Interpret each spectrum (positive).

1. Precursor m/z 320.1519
(73.9670 17.2) (94.0632 26.6) [C6H8N+] (96.0794 18.2) [C6H10N+] (103.0566 29.5) (104.0625 27.3) (108.0801 46.7) [C7H10N+] (109.0906 34.5) (110.0965 28.2) [C7H12N+] (116.9385 16.9) (120.0781 24.1) (121.0650 23.8) [C8H9O+] (136.0756 78.1) [C8H10NO+] (138.0914 72.7) [C8H12NO+] (152.1125 19.1) (154.0862 100.0) [C8H12NO2+] (155.0922 37.9) (172.0981 46.7) [C8H14NO3+] (320.1511 84.6) [C17H22NO5+ precursor].
-> Ion C17H22NO5+, likely [M+H]+ of C17H21NO5; structure open. Confidence 0.85. Observed at 2.8 min.
Chance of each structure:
  Scopolamine-N-oxide, C[N+]1([O-])C2CC(OC(=O)C(CO)c3ccccc3)CC1C1OC12 as [M+H]+: 21%
  C[N+]1(O)C2CC(OC(=O)C(CO)c3ccccc3)CC1C1OC12 as [M]+: 4%
  none of these: 75%

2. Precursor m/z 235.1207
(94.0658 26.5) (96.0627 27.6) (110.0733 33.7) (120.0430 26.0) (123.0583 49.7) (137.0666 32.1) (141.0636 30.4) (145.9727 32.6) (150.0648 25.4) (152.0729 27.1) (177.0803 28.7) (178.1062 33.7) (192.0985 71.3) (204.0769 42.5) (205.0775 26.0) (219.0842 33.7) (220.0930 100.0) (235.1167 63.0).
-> epirizole, COc1cc(C)nc(-n2nc(C)cc2OC)n1; C11H14N4O2, [M+H]+. No standard was run. Observed at 3.7 min.

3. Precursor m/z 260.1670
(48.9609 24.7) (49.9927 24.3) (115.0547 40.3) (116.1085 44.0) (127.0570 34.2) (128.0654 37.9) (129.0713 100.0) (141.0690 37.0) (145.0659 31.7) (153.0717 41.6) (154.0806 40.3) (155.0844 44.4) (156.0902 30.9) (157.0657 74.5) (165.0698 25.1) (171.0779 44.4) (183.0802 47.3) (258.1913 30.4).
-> Ion C16H22NO2+, likely [M+H]+ of C16H21NO2; structure open. Some main peaks are unassigned, so the spectrum may be mixed. Observed at 3.7 min.

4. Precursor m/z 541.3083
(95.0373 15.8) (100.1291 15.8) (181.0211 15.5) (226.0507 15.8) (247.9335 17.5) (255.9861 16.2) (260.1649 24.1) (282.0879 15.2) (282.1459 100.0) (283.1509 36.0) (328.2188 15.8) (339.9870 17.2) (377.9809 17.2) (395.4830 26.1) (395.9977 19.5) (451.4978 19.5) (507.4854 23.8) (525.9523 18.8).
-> Tentative composition C32H42N2NaO4+. This ion alone may not settle the call. Some main peaks are unassigned, so the spectrum may be mixed. Observed at 3.8 min.

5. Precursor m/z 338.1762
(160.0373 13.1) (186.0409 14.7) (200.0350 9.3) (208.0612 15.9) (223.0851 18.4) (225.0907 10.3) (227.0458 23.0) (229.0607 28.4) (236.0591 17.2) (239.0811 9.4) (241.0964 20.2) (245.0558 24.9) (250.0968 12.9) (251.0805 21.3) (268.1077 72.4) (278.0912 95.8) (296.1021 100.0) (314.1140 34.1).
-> Tentative composition C21H24NO3+. Some main peaks are unassigned, so the spectrum may be mixed. Observed at 4.0 min.

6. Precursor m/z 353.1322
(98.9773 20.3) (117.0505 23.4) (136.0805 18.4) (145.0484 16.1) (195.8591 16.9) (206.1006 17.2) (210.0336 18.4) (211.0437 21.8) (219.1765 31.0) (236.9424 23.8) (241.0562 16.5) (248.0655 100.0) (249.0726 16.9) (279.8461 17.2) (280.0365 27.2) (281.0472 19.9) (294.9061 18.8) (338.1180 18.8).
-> Tentatively triflupromazine, CN(C)CCCN1c2ccccc2Sc2ccc(C(F)(F)F)cc21 (C18H19F3N2S, [M+H]+). Observed at 4.5 min.

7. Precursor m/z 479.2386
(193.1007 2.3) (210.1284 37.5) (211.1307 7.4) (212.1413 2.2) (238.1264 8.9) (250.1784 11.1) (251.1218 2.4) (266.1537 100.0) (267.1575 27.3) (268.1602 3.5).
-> Tentatively Loperamide, CN(C)C(=O)C(CCN1CCC(O)(c2ccc(Cl)cc2)CC1)(c1ccccc1)c1ccccc1 (C29H33ClN2O2, [M+H]+). The selected precursor is its M+2 isotope peak. Confidence 0.50. Observed at 4.6 min.

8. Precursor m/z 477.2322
(80.8758 4.2) (110.8599 3.7) (144.0220 4.1) [C6H7ClNO+] (144.0936 4.2) (166.1770 4.9) (167.0899 4.9) (177.2043 4.5) (210.1284 44.9) [C15H16N+] (211.1329 10.2) (238.1202 3.8) (239.9019 3.7) (240.1424 6.1) (250.1800 44.8) [C15H24NO2+] (251.1252 19.0) (251.1825 12.9) (266.1545 100.0) [C18H20NO+] (267.1550 18.7) (331.2150 3.8).
-> Tentatively Loperamide, CN(C)C(=O)C(CCN1CCC(O)(c2ccc(Cl)cc2)CC1)(c1ccccc1)c1ccccc1 (C29H33ClN2O2, [M+H]+). Likely class: Benzene and substituted derivatives. Confidence 0.61. Observed at 4.6 min.
Chance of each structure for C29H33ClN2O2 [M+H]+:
  Loperamide, CN(C)C(=O)C(CCN1CCC(O)(c2ccc(Cl)cc2)CC1)(c1ccccc1)c1ccccc1: 61%
  none of these: 39%

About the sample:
Mass spectrometer: maXis
Study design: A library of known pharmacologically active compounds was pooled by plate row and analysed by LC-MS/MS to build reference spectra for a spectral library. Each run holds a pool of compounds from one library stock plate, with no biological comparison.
Dose: 10 µM
Run type: standard
Extract: methanol
Dataset: NIH Pharmacologically Active Library
